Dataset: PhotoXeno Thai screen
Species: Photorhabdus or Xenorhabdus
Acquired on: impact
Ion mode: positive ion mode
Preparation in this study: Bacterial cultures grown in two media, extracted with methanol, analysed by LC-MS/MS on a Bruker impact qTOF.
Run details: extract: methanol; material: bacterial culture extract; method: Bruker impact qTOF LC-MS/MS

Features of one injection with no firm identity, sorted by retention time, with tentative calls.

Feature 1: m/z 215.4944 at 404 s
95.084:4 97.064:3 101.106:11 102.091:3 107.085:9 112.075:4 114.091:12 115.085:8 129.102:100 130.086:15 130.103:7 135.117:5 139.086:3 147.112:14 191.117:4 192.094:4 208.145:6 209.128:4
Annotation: No confident match or formula.

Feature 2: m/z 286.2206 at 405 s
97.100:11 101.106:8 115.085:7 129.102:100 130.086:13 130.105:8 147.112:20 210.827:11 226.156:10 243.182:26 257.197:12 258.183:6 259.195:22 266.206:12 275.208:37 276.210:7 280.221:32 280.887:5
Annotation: Small ions: 115.085 C5H11N2O+, 101.106 C5H13N2+, 97.100 C7H13+.

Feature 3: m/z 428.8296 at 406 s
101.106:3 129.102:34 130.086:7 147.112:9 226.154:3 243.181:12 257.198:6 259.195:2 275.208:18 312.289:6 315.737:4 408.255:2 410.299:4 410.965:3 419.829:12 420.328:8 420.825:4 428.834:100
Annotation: Small ions: 101.106 C5H13N2+.

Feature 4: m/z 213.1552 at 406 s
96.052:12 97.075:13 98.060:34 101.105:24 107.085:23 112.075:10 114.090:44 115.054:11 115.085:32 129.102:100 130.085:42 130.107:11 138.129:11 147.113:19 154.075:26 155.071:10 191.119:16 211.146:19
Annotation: Small ions: 101.105 C5H13N2+.

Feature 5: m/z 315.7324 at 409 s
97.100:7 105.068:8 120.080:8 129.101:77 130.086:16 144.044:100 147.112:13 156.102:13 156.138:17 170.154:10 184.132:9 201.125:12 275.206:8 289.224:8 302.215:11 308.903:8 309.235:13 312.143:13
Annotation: Small ions: 97.100 C7H13+.

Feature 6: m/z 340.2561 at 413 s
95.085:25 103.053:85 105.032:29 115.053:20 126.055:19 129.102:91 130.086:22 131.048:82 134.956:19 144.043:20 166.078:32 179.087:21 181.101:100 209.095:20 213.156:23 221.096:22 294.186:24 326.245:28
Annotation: Formula candidates: C18H34N3O3+ 0.23.

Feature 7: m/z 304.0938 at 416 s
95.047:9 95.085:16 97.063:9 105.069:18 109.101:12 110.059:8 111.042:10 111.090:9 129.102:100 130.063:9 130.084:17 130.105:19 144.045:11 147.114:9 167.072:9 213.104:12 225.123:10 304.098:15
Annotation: Small ions: 109.101 C8H13+. Formula candidates: C11H18N3O5S+ 0.12.

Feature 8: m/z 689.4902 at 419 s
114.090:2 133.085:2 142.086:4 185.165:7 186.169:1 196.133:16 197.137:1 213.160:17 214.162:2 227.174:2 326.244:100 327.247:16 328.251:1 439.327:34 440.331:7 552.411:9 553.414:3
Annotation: Likely formula C37H64N6O6 ([M+H]+, ion C37H65N6O6+).
Fragment ions: 185.165: C10H21N2O+; 196.133: C11H18NO2+; 213.160: C11H21N2O2+
Ranked candidates for C37H64N6O6 [M+H]+: CNC(C(=O)NC(C(=O)N(C)C(C(=O)N(C)C(C(=O)N(C)C(C(=O)NCCc1ccc(O)cc1)C(C)C)C(C)C)C(C)C)C(C)C)C(C)C: 8%; CNC(C(=O)NC(C(=O)N(C)C(C(=O)N(C)C(C(=O)N(C)C(C(=O)NCC(O)c1ccccc1)C(C)C)C(C)C)C(C)C)C(C)C)C(C)C: 7%; CNC(C(=O)NC(C(=O)N(C)C(C(=O)N(C)C(C(=O)N(C)C(C(=O)NCCc1ccccc1O)C(C)C)C(C)C)C(C)C)C(C)C)C(C)C (in silico): 5%; CNC(C(=O)NC(C(=O)N(C)C(C(=O)N(C)C(C(=O)N(C)C(C(=O)NCCc1cccc(O)c1)C(C)C)C(C)C)C(C)C)C(C)C)C(C)C (in silico): 3%; something else: 77%

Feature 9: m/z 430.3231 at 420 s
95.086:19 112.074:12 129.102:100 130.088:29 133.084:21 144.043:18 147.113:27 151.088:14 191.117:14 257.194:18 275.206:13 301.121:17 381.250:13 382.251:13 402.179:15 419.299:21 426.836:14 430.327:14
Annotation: Small ions: 95.086 C7H11+.

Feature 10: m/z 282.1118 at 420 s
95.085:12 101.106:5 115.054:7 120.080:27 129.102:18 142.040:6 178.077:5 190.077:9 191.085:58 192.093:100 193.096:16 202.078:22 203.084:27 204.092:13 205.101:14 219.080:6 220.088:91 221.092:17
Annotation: Likely calcium adduct ion: CaC13H22O4+.

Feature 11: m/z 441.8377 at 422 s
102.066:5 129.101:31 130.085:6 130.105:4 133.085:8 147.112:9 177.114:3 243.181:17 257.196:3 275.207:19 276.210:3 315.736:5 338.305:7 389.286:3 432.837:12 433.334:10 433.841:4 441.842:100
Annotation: No confident match or formula.

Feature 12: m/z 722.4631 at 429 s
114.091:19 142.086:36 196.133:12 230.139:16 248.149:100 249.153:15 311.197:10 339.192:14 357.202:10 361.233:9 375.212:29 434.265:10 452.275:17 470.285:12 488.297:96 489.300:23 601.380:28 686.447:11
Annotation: Losses from the precursor: 2 H2O to 686.447.

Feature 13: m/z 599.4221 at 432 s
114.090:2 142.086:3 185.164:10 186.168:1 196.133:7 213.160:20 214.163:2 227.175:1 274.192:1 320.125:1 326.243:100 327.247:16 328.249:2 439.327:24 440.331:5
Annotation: [M+H]+ of C33H54N6O4; a weak lead is Rhabdopeptide I, CNC(C(=O)NC(C(=O)N(C)C(C(=O)N(C)C(C(=O)NCCc1c[nH]c2ccccc12)C(C)C)C(C)C)C(C)C)C(C)C or something close to it.
Fragment ions: 185.164: C10H21N2O+; 196.133: C11H18NO2+; 213.160: C11H21N2O2+
Ranked candidates for C33H54N6O4 [M+H]+: Rhabdopeptide I, CNC(C(=O)NC(C(=O)N(C)C(C(=O)N(C)C(C(=O)NCCc1c[nH]c2ccccc12)C(C)C)C(C)C)C(C)C)C(C)C: 53%; CC(C)C(N)C(=O)N(C)C(C(=O)N(C)C(C(=O)N(C)C(C(=O)NCCc1c[nH]c2ccccc12)C(C)C)C(C)C)C(C)C (in silico): 3%; something else: 44%

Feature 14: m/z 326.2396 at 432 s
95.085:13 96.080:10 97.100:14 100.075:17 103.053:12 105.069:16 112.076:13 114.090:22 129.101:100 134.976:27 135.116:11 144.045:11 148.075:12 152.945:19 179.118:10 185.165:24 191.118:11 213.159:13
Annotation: Small ions: 97.100 C7H13+.

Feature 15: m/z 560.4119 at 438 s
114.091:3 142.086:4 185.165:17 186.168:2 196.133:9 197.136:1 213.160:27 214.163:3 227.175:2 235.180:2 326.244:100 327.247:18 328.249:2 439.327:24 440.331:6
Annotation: [M+H]+ of C31H53N5O4; a weak lead is CNC(C(=O)NC(C(=O)N(C)C(C(=O)N(C)C(C(=O)NCCc1ccccc1)C(C)C)C(C)C)C(C)C)C(C)C or something close to it. Likely class: Carboxylic acids and derivatives.
Fragment ions: 185.165: C10H21N2O+; 196.133: C11H18NO2+; 213.160: C11H21N2O2+
Ranked candidates for C31H53N5O4 [M+H]+: CNC(C(=O)NC(C(=O)N(C)C(C(=O)N(C)C(C(=O)NCCc1ccccc1)C(C)C)C(C)C)C(C)C)C(C)C: 55%; CC(C)C(N)C(=O)N(C)C(C(=O)N(C)C(C(=O)N(C)C(C(=O)NCCc1ccccc1)C(C)C)C(C)C)C(C)C (in silico): 4%; something else: 41%
